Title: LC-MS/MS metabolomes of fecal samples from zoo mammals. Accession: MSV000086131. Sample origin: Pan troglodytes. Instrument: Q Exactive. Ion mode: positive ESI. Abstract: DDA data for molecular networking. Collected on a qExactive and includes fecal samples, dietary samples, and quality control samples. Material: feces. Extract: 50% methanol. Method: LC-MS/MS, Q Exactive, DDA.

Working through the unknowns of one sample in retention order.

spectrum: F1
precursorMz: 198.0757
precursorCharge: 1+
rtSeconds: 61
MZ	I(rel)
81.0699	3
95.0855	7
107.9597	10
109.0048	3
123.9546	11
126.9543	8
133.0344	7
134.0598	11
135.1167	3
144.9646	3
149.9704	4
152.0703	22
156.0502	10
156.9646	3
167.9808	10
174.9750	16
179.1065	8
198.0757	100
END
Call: Best ion formula, uncertain: C9H12NO4+.

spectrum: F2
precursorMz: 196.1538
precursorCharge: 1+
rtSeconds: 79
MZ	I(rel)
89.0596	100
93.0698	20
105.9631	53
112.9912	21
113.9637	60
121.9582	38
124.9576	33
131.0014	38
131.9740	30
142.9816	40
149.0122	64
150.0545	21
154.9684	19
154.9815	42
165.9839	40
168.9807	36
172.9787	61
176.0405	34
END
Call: Best ion formula, uncertain: C8H22NO4+. The call may need more than this one scan. Much of the strong signal is not assigned to this ion.

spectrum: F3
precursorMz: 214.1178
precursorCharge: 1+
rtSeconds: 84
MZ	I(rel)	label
55.0545	8	C4H7+
82.0651	100	C5H8N+
101.0596	5	C5H9O2+
114.0666	3
115.0500	11	C4H7N2O2+ (loss of C5H9NO)
131.0016	4
131.9300	12
140.0414	4
141.0004	9
149.0121	5
149.9404	22
158.0275	6
168.0544	14
173.0547	3
177.0587	2
190.9999	4
196.1080	50	C9H14N3O2+ (loss of H2O)
214.1187	65	C9H16N3O3+ (precursor)
END
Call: Best ion formula, uncertain: C9H16N3O3+.

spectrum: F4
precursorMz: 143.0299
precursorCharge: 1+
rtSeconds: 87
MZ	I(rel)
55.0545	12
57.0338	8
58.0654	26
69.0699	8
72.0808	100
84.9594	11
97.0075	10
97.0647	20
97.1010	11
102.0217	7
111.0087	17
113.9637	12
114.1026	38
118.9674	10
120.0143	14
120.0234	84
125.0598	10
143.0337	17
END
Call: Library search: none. No formula scored well. By mass alone: 57.0338 C3H5O+.

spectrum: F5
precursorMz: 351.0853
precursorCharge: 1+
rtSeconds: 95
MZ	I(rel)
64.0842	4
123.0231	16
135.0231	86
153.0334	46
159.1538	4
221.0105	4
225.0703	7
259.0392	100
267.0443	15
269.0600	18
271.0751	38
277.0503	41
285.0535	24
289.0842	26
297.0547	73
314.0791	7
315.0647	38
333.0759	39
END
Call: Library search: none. Tentative formulas, best first: C20H15O6+ (score 0.88, explains 85%). If C20H15O6+: fragments: 333.0759 C20H13O5+, 315.0647 C20H11O4+, 277.0503 C17H9O4+, 271.0751 C19H11O2+. Neutral losses: H2O to 333.0759, 2 H2O to 315.0647, 3 H2O to 297.0547.

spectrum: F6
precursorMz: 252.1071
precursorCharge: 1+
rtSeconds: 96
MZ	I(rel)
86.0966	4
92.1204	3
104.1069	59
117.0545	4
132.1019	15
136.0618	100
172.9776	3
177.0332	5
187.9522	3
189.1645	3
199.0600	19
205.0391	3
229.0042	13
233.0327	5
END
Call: [M+H]+ of C10H13N5O3; probably Deoxyadenosine, Nc1ncnc2c1ncn2C1CC(O)C(CO)O1 or a near isomer.

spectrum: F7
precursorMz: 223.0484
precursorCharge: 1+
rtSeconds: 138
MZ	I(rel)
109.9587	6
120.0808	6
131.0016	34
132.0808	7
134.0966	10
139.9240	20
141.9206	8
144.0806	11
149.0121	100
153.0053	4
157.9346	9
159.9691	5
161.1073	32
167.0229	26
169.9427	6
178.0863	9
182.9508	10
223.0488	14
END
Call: Reads as metal adduct ion.

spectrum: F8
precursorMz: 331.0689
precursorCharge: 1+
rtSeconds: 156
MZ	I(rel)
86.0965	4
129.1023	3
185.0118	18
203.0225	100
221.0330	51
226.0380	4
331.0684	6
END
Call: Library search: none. Tentative formulas, best first: C11H15N4O6S+ (score 0.33, explains 100%). Neutral losses: C6H10O4 to 185.0118.

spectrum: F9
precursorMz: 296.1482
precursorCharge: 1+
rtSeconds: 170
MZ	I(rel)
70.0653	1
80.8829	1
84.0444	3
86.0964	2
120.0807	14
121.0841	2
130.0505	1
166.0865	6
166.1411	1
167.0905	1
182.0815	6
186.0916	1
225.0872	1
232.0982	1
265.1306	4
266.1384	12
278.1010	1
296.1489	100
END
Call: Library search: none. Tentative formulas, best first: C15H22NO5+ (score 0.78, explains 67%). If C15H22NO5+: assigned ions: 266.1384 C14H20NO4+, 186.0916 C12H12NO+, 182.0815 C9H12NO3+, 166.0865 C9H12NO2+, 130.0505 C5H8NO3+, 120.0807 C8H10N+, 86.0964 C5H12N+, 84.0444 C4H6NO+, 70.0653 C4H8N+. Neutral losses: CH2O to 266.1384.

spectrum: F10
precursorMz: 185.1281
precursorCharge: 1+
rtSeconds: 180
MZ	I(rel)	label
55.0546	9	C4H7+
83.0855	22	C6H11+
84.9597	28
86.0964	6	C5H12N+ (loss of C4H5NO2)
107.0854	3
111.0440	7	C6H7O2+ (loss of C3H10N2)
115.0868	6	C5H11N2O+ (loss of C4H6O)
125.9862	6
126.0913	100	C7H12NO+ (loss of C2H5NO)
129.0545	8
143.9191	35
145.0078	7
149.0121	6
161.9299	15
162.9895	6
163.0178	19
168.1015	10	C9H14NO2+ (loss of NH3)
185.1286	37	C9H17N2O2+ (precursor)
END
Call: Best ion formula, uncertain: C9H17N2O2+.

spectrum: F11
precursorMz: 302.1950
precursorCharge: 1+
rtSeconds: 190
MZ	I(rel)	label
70.0652	6	C4H8N+
86.0964	13	C5H12N+
93.0698	3	C7H9+
100.0756	5	C5H10NO+
101.0597	14	C5H9O2+
112.0756	42	C6H10NO+
114.0550	5	C5H8NO2+
116.0704	6	C5H10NO2+
140.0705	68	C7H10NO2+
143.1180	11
159.0920	22
166.1227	4	C10H16NO+
184.1331	25	C10H18NO2+
202.1438	5	C10H20NO3+
238.1797	5	C14H24NO2+ (loss of CH2O2 + H2O)
266.1746	57	C15H24NO3+ (loss of 2 H2O)
285.1232	15
302.1959	100	C15H28NO5+ (precursor)
END
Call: Ion C15H28NO5+, likely [M+H]+ of C15H27NO5; structure open.

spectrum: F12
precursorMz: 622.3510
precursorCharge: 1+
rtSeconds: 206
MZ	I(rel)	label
77.9915	3
86.0962	5	C5H12N+
199.1012	3
211.2550	4
217.8766	3
299.0775	5	C14H11N4O4+
303.1135	3
335.2047	4
340.2582	4
341.1482	6
438.2313	29
505.3129	27	C25H41N6O5+
551.3153	78	C24H44N6NaO7+ (loss of C3H5NO)
622.3528	100	C27H49N7NaO8+ (precursor)
END
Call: Ion C27H49N7NaO8+, likely [M+Na]+ of C27H49N7O8; structure open. This ion alone may not settle the call.

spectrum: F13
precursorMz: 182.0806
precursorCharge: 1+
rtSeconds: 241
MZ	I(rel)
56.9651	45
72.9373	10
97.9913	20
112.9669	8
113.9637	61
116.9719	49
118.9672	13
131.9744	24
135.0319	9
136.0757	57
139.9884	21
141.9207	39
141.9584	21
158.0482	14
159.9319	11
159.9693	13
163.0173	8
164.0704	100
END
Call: Best ion formula, uncertain: C9H12NO3+. Much of the strong signal is not assigned to this ion.

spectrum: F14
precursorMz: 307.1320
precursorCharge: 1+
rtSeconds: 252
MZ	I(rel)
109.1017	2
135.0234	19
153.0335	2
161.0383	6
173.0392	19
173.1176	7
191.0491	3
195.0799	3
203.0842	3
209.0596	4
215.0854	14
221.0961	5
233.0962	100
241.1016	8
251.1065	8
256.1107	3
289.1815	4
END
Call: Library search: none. Tentative formulas, best first: C20H19O3+ (score 0.75, explains 77%). If C20H19O3+: assigned ions: 251.1065 C17H15O2+, 241.1016 C19H13+, 233.0962 C17H13O+, 221.0961 C16H13O+, 215.0854 C17H11+, 209.0596 C14H9O2+.

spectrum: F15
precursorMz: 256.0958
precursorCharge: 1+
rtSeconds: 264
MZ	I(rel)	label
58.0655	4
81.0698	2
113.0711	24
123.1170	3
133.9266	2
164.8744	3
165.0698	4
171.0214	27
182.0965	58	C13H12N+ (loss of C2H2O3)
187.0163	12
189.0316	17
205.0267	3
210.0912	38	C14H12NO+ (loss of CH2O2)
214.9913	3
215.0113	10
228.1016	100	C14H14NO2+ (loss of CO)
233.0224	11
END
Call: Best ion formula, uncertain: C15H14NO3+. This ion alone may not settle the call.

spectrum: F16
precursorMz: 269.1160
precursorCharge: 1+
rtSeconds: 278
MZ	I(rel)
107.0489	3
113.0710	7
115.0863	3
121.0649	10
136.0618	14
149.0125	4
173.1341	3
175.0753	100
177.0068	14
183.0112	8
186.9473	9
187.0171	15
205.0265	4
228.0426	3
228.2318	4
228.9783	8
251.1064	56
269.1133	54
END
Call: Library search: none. Tentative formulas, best first: C17H17O3+ (score 0.94, explains 42%). If C17H17O3+: fragment formulas: 251.1064 C17H15O2+, 175.0753 C11H11O2+, 121.0649 C8H9O+. Neutral losses: H2O to 251.1064.

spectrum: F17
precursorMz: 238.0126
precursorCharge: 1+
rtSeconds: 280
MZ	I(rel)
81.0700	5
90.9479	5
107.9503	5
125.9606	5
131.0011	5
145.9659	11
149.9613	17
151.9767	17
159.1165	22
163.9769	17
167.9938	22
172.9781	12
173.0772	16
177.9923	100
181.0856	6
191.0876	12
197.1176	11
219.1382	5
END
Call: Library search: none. No formula scored well. Neutral losses: C2H4O2 to 177.9923.

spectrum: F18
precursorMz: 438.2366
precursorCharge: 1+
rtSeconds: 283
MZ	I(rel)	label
57.9470	2
126.0914	13	C7H12NO+
130.0652	100	C9H8N+
291.1708	20	C16H23N2O3+
346.1962	3
END
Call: Ion C25H32N3O4+, likely [M+H]+ of C25H31N3O4; structure open.

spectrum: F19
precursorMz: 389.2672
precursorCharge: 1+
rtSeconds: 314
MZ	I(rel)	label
95.0854	14	C7H11+
145.1014	6	C11H13+
183.1163	6	C14H15+
197.1330	6	C15H17+
211.1474	6	C16H19+
227.1425	22	C16H19O+
235.1472	18
245.1538	18	C16H21O2+
253.1583	21
271.1700	15	C18H23O2+
297.1840	13
307.2411	7	C23H31+ (loss of CH6O4)
311.2008	7	C21H27O2+ (loss of C3H10O2)
317.2276	34
325.2538	8
335.2362	100	C24H31O+ (loss of 3 H2O)
353.2473	86	C24H33O2+ (loss of 2 H2O)
371.2586	29	C24H35O3+ (loss of H2O)
END
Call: [M+H-H2O]+ of C24H38O5, probably 7-Ketodeoxycholic acid, CC(CCC(=O)O)C1CCC2C3C(=O)CC4CC(O)CCC4(C)C3CC(O)C12C. Class: Steroids and steroid derivatives.
Chance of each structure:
  7-Ketodeoxycholic acid, CC(CCC(=O)O)C1CCC2C3C(=O)CC4CC(O)CCC4(C)C3CC(O)C12C as [M+H-H2O]+ (73%)
  9(11),(5beta)-Cholenic acid-3alpha-ol-12-one, CC(CCC(=O)O)C1CCC2C3CCC4CC(O)CCC4(C)C3=CC(=O)C12C as [M+H]+ (4%)
  not listed (23%)

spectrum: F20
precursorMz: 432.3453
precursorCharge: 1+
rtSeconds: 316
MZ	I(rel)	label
76.0392	3	C2H6NO2+
80.9348	1
89.0595	2
192.0219	2
201.1638	2	C15H21+
255.2105	9	C19H27+
265.2141	2
273.2211	20	C19H29O+
339.2696	6
349.3959	2
357.2776	19	C24H37O2+ (loss of C3H9NO)
375.6961	2
385.3108	2	C26H41O2+ (loss of CH5NO)
414.3388	6
420.7122	2
432.3466	100	C27H46NO3+ (precursor)
END
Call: Ion C27H46NO3+, likely [M+H]+ of C27H45NO3; structure open.

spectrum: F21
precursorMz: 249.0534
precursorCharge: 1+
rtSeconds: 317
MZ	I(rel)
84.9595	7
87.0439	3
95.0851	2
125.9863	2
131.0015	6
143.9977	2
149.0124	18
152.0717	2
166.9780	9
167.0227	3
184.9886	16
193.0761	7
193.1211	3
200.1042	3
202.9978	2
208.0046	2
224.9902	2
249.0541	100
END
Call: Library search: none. No formula scored well. By mass alone: 95.0851 C7H11+, 87.0439 C4H7O2+.

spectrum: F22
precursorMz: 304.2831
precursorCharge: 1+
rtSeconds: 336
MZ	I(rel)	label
57.0702	11	C4H9+
58.0654	29	C3H8N+
71.0855	12	C5H11+
74.0601	32	C3H8NO+
102.0550	11	C4H8NO2+
113.0597	66	C6H9O2+
118.0870	7	C5H12NO2+
122.0811	100	C4H12NO3+
172.1773	7
304.2832	76	C17H38NO3+ (precursor)
END
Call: Ion C17H38NO3+, likely [M+H]+ of C17H37NO3; structure open.
Chance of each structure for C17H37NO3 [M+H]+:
  N,N-bis(2-hydroxyethyl)tridecan-1-amine oxide, CCCCCCCCCCCCC[N+]([O-])(CCO)CCO (49%)
  not listed (51%)

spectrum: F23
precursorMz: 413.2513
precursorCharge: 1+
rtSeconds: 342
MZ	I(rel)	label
50.9864	8
57.0702	9	C4H9+
71.0856	12	C5H11+
83.0492	9	C5H7O+
85.0281	100	C4H5O2+
95.0854	14	C7H11+
97.1009	10	C7H13+
100.0759	12
109.1010	15	C8H13+
130.9375	9
219.0862	12	C9H15O6+
221.1172	83	C13H17O3+
271.2268	85	C16H31O3+
272.2292	46
389.2195	19
395.2437	33	C22H35O6+ (loss of H2O)
END
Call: Best ion formula, uncertain: C22H37O7+. A better scan would help confirm this.

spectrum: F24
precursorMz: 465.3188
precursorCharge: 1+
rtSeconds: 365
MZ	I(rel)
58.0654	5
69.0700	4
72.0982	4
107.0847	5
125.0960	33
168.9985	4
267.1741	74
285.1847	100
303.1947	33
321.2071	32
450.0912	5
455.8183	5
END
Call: Ion C27H45O6+, likely [M+H]+ of C27H44O6; structure open. Much of the strong signal is not assigned to this ion.

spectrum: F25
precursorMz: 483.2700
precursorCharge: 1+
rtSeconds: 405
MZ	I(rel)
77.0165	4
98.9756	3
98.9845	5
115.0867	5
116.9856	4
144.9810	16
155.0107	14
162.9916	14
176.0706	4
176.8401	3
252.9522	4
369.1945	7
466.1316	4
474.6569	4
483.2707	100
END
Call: Best ion formula, uncertain: C27H40NaO6+. This ion alone may not settle the call.
